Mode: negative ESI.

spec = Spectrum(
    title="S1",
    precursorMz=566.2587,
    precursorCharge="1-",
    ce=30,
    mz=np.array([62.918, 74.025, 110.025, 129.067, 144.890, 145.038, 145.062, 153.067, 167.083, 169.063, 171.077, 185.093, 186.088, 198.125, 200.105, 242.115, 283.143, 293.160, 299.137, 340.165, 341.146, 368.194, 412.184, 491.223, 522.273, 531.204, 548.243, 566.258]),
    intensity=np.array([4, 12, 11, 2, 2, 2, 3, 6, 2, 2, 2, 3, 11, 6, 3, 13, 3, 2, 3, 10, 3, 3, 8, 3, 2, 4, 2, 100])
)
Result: C24H36N7O9-; most likely C24H37N7O9 as [M-H]-. No structure assigned. Retention 117 s.
Structure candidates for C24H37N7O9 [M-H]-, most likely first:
CC(NC(=O)C1CCCN1C(=O)CNC(=O)C1CC(O)CN1C(=O)CNC(=O)C1CCCN1)C(=O)NCC(=O)O (in silico) (10%)
something else (90%)
Peak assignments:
566.258 precursor
412.184 C17H26N5O7-
368.194 C16H26N5O5-
340.165 C17H20N6O2-•
299.137 C12H19N4O5-
293.160 C13H25O7-
283.143 C14H21NO5-•
200.105 C8H14N3O3-
198.125 C9H16N3O2-
186.088 C7H12N3O3-
185.093 C8H13N2O3-
171.077 C7H11N2O3-
169.063 C7H9N2O3-
167.083 C8H11N2O2-
153.067 C7H9N2O2-
145.062 C5H9N2O3-
129.067 C5H9N2O2-
110.025 C5H4NO2-
74.025 C2H4NO2-

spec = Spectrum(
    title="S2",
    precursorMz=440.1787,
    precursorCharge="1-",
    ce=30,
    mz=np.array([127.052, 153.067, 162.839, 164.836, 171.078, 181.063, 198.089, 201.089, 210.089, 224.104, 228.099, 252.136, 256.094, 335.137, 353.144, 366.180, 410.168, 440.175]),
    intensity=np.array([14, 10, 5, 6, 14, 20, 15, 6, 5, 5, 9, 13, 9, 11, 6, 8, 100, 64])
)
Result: Precursor loses CH2O to 410.168. Low-mass fragments fit 127.052 C5H7N2O2-. Formula: undetermined. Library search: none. Retention 118 s.

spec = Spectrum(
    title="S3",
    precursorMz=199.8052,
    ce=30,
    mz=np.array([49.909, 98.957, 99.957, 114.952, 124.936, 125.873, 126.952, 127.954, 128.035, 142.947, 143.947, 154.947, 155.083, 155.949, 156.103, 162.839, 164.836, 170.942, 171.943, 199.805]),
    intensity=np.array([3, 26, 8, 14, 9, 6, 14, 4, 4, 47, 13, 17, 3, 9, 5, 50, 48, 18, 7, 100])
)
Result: Reads as inorganic or metal-containing ion. Retention 118 s.

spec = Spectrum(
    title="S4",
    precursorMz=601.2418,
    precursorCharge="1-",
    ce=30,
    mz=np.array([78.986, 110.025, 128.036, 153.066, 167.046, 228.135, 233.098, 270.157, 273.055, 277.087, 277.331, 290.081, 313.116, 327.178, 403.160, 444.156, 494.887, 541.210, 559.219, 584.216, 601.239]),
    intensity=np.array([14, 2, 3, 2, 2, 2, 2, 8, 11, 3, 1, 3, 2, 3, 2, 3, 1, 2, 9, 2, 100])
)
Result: Precursor loses NH3 to 584.216. Low-mass fragments fit 128.036 C5H6NO3-. Formula: undetermined. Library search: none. Retention 118 s.

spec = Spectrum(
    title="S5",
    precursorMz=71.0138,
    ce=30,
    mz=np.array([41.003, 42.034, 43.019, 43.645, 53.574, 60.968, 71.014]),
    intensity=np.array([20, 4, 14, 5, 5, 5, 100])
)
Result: C3H3O2-; most likely C3H4O2 as [M-H]-. No structure assigned. Retention 115 s.
Structure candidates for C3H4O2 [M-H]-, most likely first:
Acrylic acid, C=CC(=O)O (8%)
cycloprop-2-ene-1,2-diol, OC1=CC1O (3%)
2-Hydroxyprop-2-enal, C=C(O)C=O (3%)
something else (86%)
Peak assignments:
71.014 precursor
43.019 C2H3O-
41.003 C2HO-

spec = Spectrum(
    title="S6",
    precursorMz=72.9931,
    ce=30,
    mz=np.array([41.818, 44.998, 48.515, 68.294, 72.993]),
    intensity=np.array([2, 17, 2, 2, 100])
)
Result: Ion formula C2HO3-; adduct and structure open. A better scan would help confirm this. Retention 116 s.
Structure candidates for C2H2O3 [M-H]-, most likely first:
glyoxylate, O=CC(=O)O (19%)
something else (81%)
Peak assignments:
72.993 precursor
44.998 CHO2-

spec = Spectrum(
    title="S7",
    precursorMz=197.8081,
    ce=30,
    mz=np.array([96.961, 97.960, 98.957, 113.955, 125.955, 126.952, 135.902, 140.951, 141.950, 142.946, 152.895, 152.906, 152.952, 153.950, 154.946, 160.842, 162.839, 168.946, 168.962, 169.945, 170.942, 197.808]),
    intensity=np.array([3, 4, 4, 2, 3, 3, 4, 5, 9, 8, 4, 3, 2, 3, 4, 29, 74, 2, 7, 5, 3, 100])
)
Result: Reads as inorganic or metal-containing ion. Retention 116 s.

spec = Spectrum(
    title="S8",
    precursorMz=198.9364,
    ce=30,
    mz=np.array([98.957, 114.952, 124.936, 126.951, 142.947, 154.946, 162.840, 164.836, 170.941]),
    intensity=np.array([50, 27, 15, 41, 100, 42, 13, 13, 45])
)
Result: Reads as inorganic or metal-containing ion. Retention 117 s.

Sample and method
Species: Lacticaseibacillus casei
Instrument: Thermo Orbitrap Exploris 120
Genotype: wild type
Method: negative ion mode, reversed phase
Dose: 1.5 mM
Medium: MRS
Time: 2 hours
Material: bacterial cells
Treatment: hydrogen peroxide oxidative stress
Title: Study on the metabolic pathways of evolutionary Lacticaseibacillus casei and wild-type Lacticaseibacillus casei under oxidative stress
